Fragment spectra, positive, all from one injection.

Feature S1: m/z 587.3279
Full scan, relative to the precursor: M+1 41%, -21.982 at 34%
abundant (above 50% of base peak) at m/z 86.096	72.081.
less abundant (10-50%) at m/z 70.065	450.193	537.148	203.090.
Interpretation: Fragments with one fitting formula: 86.096 C5H12N+, 72.081 C4H10N+, 70.065 C4H8N+. Often a marker: 86.096 (leucine or isoleucine immonium), 70.065 (proline immonium); isomers are possible. Observed at 3.3 min. Collision energy 50.

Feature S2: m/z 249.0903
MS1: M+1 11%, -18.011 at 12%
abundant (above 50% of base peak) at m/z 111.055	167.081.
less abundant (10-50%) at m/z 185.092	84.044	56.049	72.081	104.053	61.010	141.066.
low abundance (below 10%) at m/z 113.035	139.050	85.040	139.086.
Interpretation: Tentative composition C9H17N2O4S+. Observed at 3.3 min. Collision energy 50.
Fragment ions: 185.092: C8H13N2O3+ (CH4OS lost); 167.081: C8H11N2O2+ (CH6O2S lost); 141.066: C6H9N2O2+ (C3H8O2S lost); 139.086: C7H11N2O+ (C2H6O3S lost); 139.050: C6H7N2O2+ (C3H10O2S lost); 113.035: C4H5N2O2+ (C5H12O2S lost); 111.055: C5H7N2O+ (C4H10O3S lost); 104.053: C4H10NS+ (C5H7NO4 lost); 85.040: C3H5N2O+ (C6H12O3S lost); 84.044: C4H6NO+ (C5H11NO3S lost); 72.081: C4H10N+ (C5H7NO4S lost); 61.010: C2H5S+ (C7H12N2O4 lost); 56.049: C3H6N+ (C6H11NO4S lost)

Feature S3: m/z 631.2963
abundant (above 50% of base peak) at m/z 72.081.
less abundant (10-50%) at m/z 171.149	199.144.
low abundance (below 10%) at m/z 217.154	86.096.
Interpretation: Fragments with one fitting formula: 171.149 C9H19N2O+, 72.081 C4H10N+. Formula candidates: C31H43N4O10+, score 0.20. The spectrum may be mixed. Observed at 3.5 min. Collision energy 50.

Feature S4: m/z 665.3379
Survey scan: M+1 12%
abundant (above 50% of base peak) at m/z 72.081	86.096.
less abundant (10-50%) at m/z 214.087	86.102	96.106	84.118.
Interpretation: Fragments with one fitting formula: 86.096 C5H12N+, 72.081 C4H10N+. Often a marker: 86.096 (leucine or isoleucine immonium); isomers are possible. Formula candidates: C39H48F3N2O2S+, score 0.36. Observed at 3.8 min. Collision energy 50.

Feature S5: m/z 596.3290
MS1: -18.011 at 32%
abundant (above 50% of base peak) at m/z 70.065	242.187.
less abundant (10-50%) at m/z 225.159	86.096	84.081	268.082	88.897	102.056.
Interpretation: Fragments with one fitting formula: 86.096 C5H12N+, 84.081 C5H10N+, 70.065 C4H8N+. Often a marker: 86.096 (leucine or isoleucine immonium), 84.081 (lysine or pipecolate immonium), 70.065 (proline immonium); isomers are possible. Observed at 4.2 min. Collision energy 50.

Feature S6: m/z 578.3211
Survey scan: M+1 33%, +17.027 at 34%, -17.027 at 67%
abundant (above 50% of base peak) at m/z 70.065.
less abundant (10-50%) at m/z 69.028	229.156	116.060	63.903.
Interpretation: Fragments with one fitting formula: 70.065 C4H8N+. Often a marker: 70.065 (proline immonium); isomers are possible. Formula candidates: C29H50NNaO7P+, score 0.15. Observed at 4.4 min. Collision energy 50.

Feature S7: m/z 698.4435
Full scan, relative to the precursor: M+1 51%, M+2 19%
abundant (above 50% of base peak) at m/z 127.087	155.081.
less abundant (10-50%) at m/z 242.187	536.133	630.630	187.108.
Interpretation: Fragments with one fitting formula: 155.081 C7H11N2O2+, 127.087 C6H11N2O+. Observed at 4.4 min. Collision energy 50.

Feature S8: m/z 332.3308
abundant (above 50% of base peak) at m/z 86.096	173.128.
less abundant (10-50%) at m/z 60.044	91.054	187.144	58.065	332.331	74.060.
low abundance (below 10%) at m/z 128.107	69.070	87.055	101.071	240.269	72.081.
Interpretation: Likely Benzyl-dimethyl-tetradecylammonium, CCCCCCCCCCCCCC[N+](C)(C)Cc1ccccc1 or a close isomer (C23H42N, [M]+). Class: Benzene and substituted derivatives. The spectrum may be mixed. Observed at 4.5 min. Collision energy 50.
Fragment ions: 332.331: C23H42N+ precursor; 240.269: C16H34N+ (C7H8 lost); 91.054: C7H7+; 86.096: C5H12N+; 72.081: C4H10N+; 69.070: C5H9+; 58.065: C3H8N+
Chance of each structure for C23H42N [M]+: Benzyl-dimethyl-tetradecylammonium, CCCCCCCCCCCCCC[N+](C)(C)Cc1ccccc1: 79%; benzyl-dodecyl-diethylazanium, CCCCCCCCCCCC[N+](CC)(CC)Cc1ccccc1: 7%; none of these: 14%

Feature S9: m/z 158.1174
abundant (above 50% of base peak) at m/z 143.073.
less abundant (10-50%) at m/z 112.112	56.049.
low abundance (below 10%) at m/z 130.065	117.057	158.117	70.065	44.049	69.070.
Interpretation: Ion formula C8H16NO2+; adduct and structure open. This scan alone may not settle the call. The spectrum may be mixed. Observed at 4.5 min. Collision energy 50.

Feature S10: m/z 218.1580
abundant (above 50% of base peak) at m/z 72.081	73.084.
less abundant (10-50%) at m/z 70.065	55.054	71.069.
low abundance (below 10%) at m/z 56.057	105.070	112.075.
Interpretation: Fragments with one fitting formula: 72.081 C4H10N+, 70.065 C4H8N+, 55.054 C4H7+. Often a marker: 70.065 (proline immonium); isomers are possible. Observed at 4.6 min. Collision energy 50.

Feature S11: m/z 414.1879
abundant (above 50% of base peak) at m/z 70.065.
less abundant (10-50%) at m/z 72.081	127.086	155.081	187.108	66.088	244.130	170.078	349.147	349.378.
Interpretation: Fragments with one fitting formula: 155.081 C7H11N2O2+, 127.086 C6H11N2O+, 72.081 C4H10N+, 70.065 C4H8N+. Often a marker: 70.065 (proline immonium); isomers are possible. Formula candidates: C19H24N7O4+, score 0.09. Observed at 4.9 min. Collision energy 50.

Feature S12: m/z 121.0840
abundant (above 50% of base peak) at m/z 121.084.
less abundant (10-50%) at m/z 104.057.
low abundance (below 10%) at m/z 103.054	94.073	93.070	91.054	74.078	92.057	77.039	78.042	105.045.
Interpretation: Ion formula C8H10N+; adduct and structure open. The selected precursor is its M+1 isotope peak. Observed at 5.1 min. Collision energy 50.

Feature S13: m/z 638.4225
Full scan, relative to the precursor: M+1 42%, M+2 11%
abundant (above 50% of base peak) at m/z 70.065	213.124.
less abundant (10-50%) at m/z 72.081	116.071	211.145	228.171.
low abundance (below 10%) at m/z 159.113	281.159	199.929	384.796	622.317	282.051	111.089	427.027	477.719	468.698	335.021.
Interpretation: C31H56N7O7+; most likely C31H55N7O7 as [M+H]+. No structure assigned. Observed at 5.4 min. Collision energy 50.
Fragment ions: 282.051: C14H8N3O4+; 281.159: C12H25O7+; 228.171: C11H22N3O2+; 213.124: C10H17N2O3+; 211.145: C11H19N2O2+; 159.113: C7H15N2O2+; 116.071: C5H10NO2+; 72.081: C4H10N+; 70.065: C4H8N+

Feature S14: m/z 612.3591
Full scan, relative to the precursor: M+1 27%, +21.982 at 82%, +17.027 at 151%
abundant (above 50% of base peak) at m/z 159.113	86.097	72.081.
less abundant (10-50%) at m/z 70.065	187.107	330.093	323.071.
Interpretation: Fragments with one fitting formula: 159.113 C7H15N2O2+, 86.097 C5H12N+, 72.081 C4H10N+, 70.065 C4H8N+. Often a marker: 86.097 (leucine or isoleucine immonium), 70.065 (proline immonium); isomers are possible. Observed at 5.5 min. Collision energy 50.

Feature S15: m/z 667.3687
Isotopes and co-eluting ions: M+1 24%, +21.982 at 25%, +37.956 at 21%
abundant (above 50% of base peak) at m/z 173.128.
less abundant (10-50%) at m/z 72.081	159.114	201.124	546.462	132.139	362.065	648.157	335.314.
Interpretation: Fragments with one fitting formula: 173.128 C8H17N2O2+, 72.081 C4H10N+. Observed at 5.5 min. Collision energy 50.

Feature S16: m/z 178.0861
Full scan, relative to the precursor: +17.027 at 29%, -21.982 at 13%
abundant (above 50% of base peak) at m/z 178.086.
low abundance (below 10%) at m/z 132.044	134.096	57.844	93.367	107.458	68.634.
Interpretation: Ion formula C10H12NO2+; adduct and structure open. May be an in-source fragment. Observed at 5.5 min. Collision energy 50.

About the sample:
Species: Escherichia coli
MS platform: Thermo Orbitrap Exploris 240
Treatment: untreated growth control
Time: 0 h
Strain: clinical isolate
Material: culture supernatant
Title: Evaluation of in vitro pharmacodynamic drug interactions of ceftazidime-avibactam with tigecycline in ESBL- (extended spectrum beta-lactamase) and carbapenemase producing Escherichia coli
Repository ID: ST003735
